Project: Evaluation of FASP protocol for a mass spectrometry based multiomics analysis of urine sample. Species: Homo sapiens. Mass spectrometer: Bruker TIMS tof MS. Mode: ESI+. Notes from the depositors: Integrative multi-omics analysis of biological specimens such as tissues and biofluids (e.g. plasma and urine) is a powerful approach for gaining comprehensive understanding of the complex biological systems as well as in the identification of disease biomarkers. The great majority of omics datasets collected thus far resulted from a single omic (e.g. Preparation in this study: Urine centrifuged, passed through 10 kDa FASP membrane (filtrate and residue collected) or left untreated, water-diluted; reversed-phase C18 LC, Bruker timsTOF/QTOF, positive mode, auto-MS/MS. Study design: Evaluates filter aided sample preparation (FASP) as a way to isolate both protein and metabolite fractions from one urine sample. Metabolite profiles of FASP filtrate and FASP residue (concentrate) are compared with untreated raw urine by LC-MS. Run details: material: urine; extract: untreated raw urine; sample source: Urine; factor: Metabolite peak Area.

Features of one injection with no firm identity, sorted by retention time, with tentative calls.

{"title": "S1", "precursor": 285.1761, "precursorCharge": "1+", "rtSeconds": 570, "ce": 20, "ions": {"130.0478": [100, "C5H8NO3+"], "55.0534": [61, "C4H7+"], "69.0686": [54, "C5H9+"], "41.0376": [38, "C3H5+"], "84.0430": [37, "C4H6NO+"], "147.0731": 34, "139.1081": 16, "285.1766": [13, "precursor"], "56.0484": [12, "C3H6N+"], "55.0170": [12, "C3H3O+"], "129.0633": 12, "156.1367": [11, "C9H18NO+"], "57.0682": [9, "C4H9+"], "101.0687": [9, "C4H9N2O+"], "268.1492": 9, "201.0528": 8, "43.0171": [8, "C2H3O+"], "53.0382": [6, "C4H5+"], "83.0588": [6, "C4H7N2+"], "206.1078": 5, "148.0560": 5, "148.0770": 5}}
Interpretation: C14H25N2O4+; most likely C14H24N2O4 as [M+H]+. No structure assigned.

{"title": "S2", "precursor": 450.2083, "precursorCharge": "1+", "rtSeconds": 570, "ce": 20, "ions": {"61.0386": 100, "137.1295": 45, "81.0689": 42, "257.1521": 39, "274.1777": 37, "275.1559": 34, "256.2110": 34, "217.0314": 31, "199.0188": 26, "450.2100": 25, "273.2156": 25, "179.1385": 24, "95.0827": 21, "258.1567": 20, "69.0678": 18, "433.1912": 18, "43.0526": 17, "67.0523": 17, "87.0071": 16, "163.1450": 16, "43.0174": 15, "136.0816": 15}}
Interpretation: Losses from the precursor: C6H8O6 to 274.1777. Small ions: 87.0071 C3H3O3+, 69.0678 C5H9+, 43.0526 C3H7+, 43.0174 C2H3O+.

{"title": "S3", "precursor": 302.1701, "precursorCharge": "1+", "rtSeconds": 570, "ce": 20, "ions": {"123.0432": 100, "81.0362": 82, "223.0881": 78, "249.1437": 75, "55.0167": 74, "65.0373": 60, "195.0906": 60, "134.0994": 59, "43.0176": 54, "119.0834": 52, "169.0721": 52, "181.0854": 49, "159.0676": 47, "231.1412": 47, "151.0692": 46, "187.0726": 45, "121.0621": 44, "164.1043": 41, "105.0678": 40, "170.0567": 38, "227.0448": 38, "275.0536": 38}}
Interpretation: Ion formula probably C18H24NO3+. A better scan would help confirm this.

{"title": "S4", "precursor": 237.1451, "precursorCharge": "1+", "rtSeconds": 570, "ce": 20, "ions": {"135.0782": [100, "C9H11O+"], "45.0328": [49, "C2H5O+"], "55.0535": [43, "C4H7+"], "43.0174": [43, "C2H3O+"], "69.0689": [38, "C5H9+"], "143.0833": [37, "C11H11+"], "55.0178": [30, "C3H3O+"], "120.0769": 30, "81.0660": 29, "95.0501": [28, "C6H7O+"], "181.0846": [27, "C10H13O3+"], "68.9776": 27, "41.0377": [26, "C3H5+"], "105.0682": [26, "C8H9+"], "91.0525": [24, "C7H7+"], "149.0587": [23, "C9H9O2+"], "147.1173": [22, "C11H15+"], "103.0530": [22, "C8H7+"], "159.1110": 21, "145.0600": 20, "193.0824": 19, "182.0838": 18}}
Interpretation: The ion is C14H21O3+. A better scan would help confirm this.

{"title": "S5", "precursor": 165.0892, "rtSeconds": 571, "ce": 20, "ions": {"43.0527": [100, "C3H7+"], "40.0264": 83, "53.0399": [83, "C4H5+"], "41.0389": [57, "C3H5+"], "47.0714": 14, "73.9460": 14}}
Interpretation: The ion is C10H13O2+. A better scan would help confirm this.
Candidates for C10H12O2 [M+H]+, with the chance of each: CC1=C2CCC(C)C=C2OC1=O 25%; 3,7-dimethyl-5,6-dihydro-4H-1-benzofuran-2-one, CC1=C2OC(=O)C(C)=C2CCC1 3%; not listed 72%

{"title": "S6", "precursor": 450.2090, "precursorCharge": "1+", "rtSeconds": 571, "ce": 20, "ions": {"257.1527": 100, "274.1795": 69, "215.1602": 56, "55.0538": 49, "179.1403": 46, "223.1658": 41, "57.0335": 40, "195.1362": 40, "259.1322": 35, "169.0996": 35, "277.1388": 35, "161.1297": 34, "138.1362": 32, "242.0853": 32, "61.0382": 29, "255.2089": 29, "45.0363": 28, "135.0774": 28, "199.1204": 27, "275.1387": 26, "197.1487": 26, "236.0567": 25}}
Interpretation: Losses from the precursor: C6H8O6 to 274.1795. Small ions: 57.0335 C3H5O+, 55.0538 C4H7+.

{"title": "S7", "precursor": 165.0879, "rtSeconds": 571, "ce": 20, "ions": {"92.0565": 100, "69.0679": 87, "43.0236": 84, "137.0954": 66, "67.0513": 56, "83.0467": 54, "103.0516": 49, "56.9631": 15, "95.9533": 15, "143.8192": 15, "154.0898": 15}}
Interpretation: The ion is C10H13O2+. A better scan would help confirm this. Much of the strong signal is not assigned to this ion.

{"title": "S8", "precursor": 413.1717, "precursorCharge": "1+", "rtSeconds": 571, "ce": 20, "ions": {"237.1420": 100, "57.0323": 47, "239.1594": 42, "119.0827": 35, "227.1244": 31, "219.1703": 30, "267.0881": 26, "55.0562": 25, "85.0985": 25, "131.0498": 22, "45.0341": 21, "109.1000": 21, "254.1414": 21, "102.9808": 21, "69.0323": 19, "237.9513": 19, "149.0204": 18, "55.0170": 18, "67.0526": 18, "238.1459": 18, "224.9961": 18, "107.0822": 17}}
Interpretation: Losses from the precursor: C6H8O6 to 237.1420. Small ions: 57.0323 C3H5O+, 55.0170 C3H3O+, 45.0341 C2H5O+. Formula candidates: C22H26ClN4O2+, score 0.19.

{"title": "S9", "precursor": 334.1240, "precursorCharge": "1+", "rtSeconds": 571, "ce": 20, "ions": {"201.0528": [100, "C12H9O3+"], "115.0522": [38, "C9H7+"], "143.0467": [27, "C10H7O+"], "171.0428": [21, "C11H7O2+"], "85.0376": 13, "74.0665": 11, "112.0120": 10, "60.0807": [10, "C3H10N+"], "131.0809": 10, "203.0989": 9, "55.0530": [9, "C4H7+"], "201.1230": 9, "42.0338": [9, "C2H4N+"], "197.1510": 9, "206.0231": 9, "81.0699": [8, "C6H9+"], "231.1011": [8, "C14H15O3+"], "243.1694": 8, "127.0720": 8, "71.0487": [7, "C4H7O+"], "161.1280": 7, "227.1845": 7}}
Interpretation: Ion formula probably C17H20NO6+. A better scan would help confirm this.

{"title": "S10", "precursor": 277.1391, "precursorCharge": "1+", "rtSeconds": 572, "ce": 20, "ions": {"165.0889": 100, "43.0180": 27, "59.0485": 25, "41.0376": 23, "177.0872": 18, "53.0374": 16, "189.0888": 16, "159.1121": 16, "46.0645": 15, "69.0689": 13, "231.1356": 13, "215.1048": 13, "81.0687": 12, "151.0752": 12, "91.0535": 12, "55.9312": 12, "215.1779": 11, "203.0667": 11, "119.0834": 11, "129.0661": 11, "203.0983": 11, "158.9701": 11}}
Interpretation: Losses from the precursor: CH2O2 to 231.1356. Small ions: 69.0689 C5H9+, 59.0485 C3H7O+, 46.0645 C2H8N+, 43.0180 C2H3O+, 41.0376 C3H5+.

{"title": "S11", "precursor": 165.0882, "precursorCharge": "1+", "rtSeconds": 572, "ce": 20, "ions": {"81.0332": [100, "C5H5O+"], "55.0542": [88, "C4H7+"], "67.0280": 72, "67.0538": [66, "C5H7+"], "48.9862": 12, "56.9346": 12, "129.9707": 12}}
Interpretation: The ion is C10H13O2+. A better scan would help confirm this.
Candidates for C10H12O2 [M+H]+, with the chance of each: CC1=C2CCC(C)C=C2OC1=O 25%; 3,7-dimethyl-5,6-dihydro-4H-1-benzofuran-2-one, CC1=C2OC(=O)C(C)=C2CCC1 3%; not listed 72%

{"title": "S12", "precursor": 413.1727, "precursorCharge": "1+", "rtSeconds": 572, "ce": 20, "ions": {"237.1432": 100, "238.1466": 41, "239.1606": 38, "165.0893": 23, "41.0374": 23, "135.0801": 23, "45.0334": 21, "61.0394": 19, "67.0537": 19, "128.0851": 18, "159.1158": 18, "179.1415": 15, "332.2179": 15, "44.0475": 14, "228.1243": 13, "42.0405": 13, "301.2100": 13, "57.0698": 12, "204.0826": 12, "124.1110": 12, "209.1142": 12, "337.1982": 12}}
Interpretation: Losses from the precursor: C6H8O6 to 237.1432. Small ions: 57.0698 C4H9+, 45.0334 C2H5O+, 44.0475 C2H6N+, 41.0374 C3H5+.

{"title": "S13", "precursor": 464.1839, "precursorCharge": "1+", "rtSeconds": 572, "ce": 20, "ions": {"288.1553": 100, "203.0664": 50, "137.0588": [18, "C8H9O2+"], "289.1590": 12, "287.0860": 11, "45.0323": [9, "C2H5O+"], "171.0397": 8, "161.0555": 8, "204.0711": 7, "69.0334": [6, "C4H5O+"], "227.1378": 6, "289.1755": [6, "C18H25O3+"], "427.3446": 6, "464.1871": [5, "precursor"], "116.0585": 5, "149.0915": 5, "237.1804": 5, "269.1867": [5, "C19H25O+"], "71.0473": [5, "C4H7O+"], "175.0677": 5, "85.0263": [5, "C4H5O2+"], "447.2245": 5}}
Interpretation: The ion is C23H30NO9+. Class: Organooxygen compounds. A better scan would help confirm this.

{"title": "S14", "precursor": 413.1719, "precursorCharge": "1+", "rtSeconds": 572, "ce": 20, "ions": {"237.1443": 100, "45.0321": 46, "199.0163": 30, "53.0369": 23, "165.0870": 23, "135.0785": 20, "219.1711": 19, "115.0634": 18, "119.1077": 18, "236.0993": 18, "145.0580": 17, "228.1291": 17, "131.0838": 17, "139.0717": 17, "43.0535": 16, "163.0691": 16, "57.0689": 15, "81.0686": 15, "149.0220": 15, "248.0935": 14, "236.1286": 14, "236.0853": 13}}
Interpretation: Losses from the precursor: C6H8O6 to 237.1443. Small ions: 119.1077 C6H15O2+, 57.0689 C4H9+, 45.0321 C2H5O+, 43.0535 C3H7+. Formula candidates: C19H29N2O6S+, score 0.09.

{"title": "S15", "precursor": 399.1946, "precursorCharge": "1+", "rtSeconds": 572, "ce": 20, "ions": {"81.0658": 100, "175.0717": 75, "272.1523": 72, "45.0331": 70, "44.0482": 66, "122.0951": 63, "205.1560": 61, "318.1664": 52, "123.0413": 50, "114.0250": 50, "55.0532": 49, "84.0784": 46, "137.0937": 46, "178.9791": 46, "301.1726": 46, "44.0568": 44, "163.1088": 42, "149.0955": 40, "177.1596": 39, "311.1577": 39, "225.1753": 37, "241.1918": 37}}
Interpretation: Small ions: 55.0532 C4H7+, 45.0331 C2H5O+, 44.0482 C2H6N+.

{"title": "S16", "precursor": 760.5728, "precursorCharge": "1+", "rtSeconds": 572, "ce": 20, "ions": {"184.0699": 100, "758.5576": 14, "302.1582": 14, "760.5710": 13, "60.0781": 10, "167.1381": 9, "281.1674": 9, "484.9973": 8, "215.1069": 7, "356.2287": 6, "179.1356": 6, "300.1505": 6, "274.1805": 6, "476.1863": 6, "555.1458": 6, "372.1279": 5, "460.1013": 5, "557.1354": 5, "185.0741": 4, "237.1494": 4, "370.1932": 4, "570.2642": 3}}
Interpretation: Ion formula probably C42H83NO8P+.

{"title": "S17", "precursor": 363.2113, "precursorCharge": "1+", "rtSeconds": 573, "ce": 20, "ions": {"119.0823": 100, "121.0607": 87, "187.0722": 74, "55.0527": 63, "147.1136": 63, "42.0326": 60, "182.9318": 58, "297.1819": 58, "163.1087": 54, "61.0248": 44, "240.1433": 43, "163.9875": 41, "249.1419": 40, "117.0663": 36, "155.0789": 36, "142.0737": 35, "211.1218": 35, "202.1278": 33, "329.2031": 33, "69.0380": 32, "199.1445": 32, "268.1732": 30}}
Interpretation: Ion formula probably C21H31O5+. A better scan would help confirm this. Much of the strong signal is not assigned to this ion.

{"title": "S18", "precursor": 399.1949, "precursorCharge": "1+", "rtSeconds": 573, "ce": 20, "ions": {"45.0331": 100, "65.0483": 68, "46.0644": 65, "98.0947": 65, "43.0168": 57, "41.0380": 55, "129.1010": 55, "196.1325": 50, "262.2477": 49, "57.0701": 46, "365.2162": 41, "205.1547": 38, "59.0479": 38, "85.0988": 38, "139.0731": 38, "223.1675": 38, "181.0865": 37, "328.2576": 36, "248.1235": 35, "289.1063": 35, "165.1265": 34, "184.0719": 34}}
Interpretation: Losses from the precursor: C6H8O6 to 223.1675. Small ions: 98.0947 C6H12N+, 85.0988 C6H13+, 59.0479 C3H7O+, 57.0701 C4H9+, 46.0644 C2H8N+, 45.0331 C2H5O+, 43.0168 C2H3O+, 41.0380 C3H5+.

{"title": "S19", "precursor": 463.2254, "precursorCharge": "1+", "rtSeconds": 573, "ce": 20, "ions": {"288.1548": 100, "463.2288": [83, "precursor"], "203.0668": [64, "C12H11O3+"], "287.1948": 49, "289.1755": [29, "C18H25O3+"], "161.0931": 24, "171.0417": [21, "C11H7O2+"], "333.2168": [21, "C24H29O+"], "290.1696": 21, "159.0771": 20, "137.0576": [19, "C8H9O2+"], "157.0968": 18, "148.1164": 14, "53.0377": [14, "C4H5+"], "55.0543": [14, "C4H7+"], "189.1227": 14, "204.0717": 13, "211.1446": [13, "C16H19+"], "253.1551": [12, "C18H21O+"], "176.1082": 12, "269.1888": [11, "C19H25O+"], "145.0983": 11}}
Interpretation: Ion formula probably C25H35O8+. A better scan would help confirm this.
Candidates for C25H34O8 [M+H]+, with the chance of each: CC12CCC3C(CC=C4C=C(OC5OC(C(=O)O)C(O)C(O)C5O)CCC43C)C1CCC2=O 15%; not listed 85%

{"title": "S20", "precursor": 463.2251, "precursorCharge": "1+", "rtSeconds": 573, "ce": 20, "ions": {"463.2268": [100, "precursor"], "288.1557": 78, "269.1870": [47, "C19H25O+"], "287.1977": [35, "C19H27O2+"], "209.1291": [31, "C16H17+"], "137.0563": 25, "203.0704": [19, "C12H11O3+"], "171.1136": 18, "289.1735": 17, "171.0426": [17, "C11H7O2+"], "157.0992": [17, "C12H13+"], "286.1387": 17, "290.1849": 16, "351.2272": [16, "C24H31O2+"], "189.1271": [16, "C13H17O+"], "271.1648": [14, "C18H23O2+"], "175.0682": 14, "270.1921": 13, "288.1841": 13, "185.1310": [13, "C14H17+"], "115.0538": [13, "C9H7+"], "79.0520": [13, "C6H7+"]}}
Interpretation: Ion formula probably C25H35O8+. A better scan would help confirm this.
Candidates for C25H34O8 [M+H]+, with the chance of each: CC12CCC3C(CC=C4C=C(OC5OC(C(=O)O)C(O)C(O)C5O)CCC43C)C1CCC2=O 15%; not listed 85%

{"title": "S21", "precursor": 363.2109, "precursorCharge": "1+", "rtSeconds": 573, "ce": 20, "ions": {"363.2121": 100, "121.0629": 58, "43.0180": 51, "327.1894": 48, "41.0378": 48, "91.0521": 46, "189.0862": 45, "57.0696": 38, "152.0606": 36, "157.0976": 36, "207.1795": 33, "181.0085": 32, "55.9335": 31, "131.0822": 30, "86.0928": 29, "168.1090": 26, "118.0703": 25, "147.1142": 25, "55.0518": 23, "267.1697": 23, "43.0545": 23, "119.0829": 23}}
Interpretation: Ion formula probably C21H31O5+. A better scan would help confirm this. Much of the strong signal is not assigned to this ion.

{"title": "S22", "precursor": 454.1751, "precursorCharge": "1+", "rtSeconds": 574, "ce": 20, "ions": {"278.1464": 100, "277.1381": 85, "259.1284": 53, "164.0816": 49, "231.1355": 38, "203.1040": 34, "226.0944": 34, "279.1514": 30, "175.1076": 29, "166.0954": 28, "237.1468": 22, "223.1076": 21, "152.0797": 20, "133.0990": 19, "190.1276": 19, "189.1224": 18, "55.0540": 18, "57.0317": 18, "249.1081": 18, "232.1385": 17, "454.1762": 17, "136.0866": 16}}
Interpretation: Losses from the precursor: C6H8O6 to 278.1464. Small ions: 57.0317 C3H5O+, 55.0540 C4H7+.
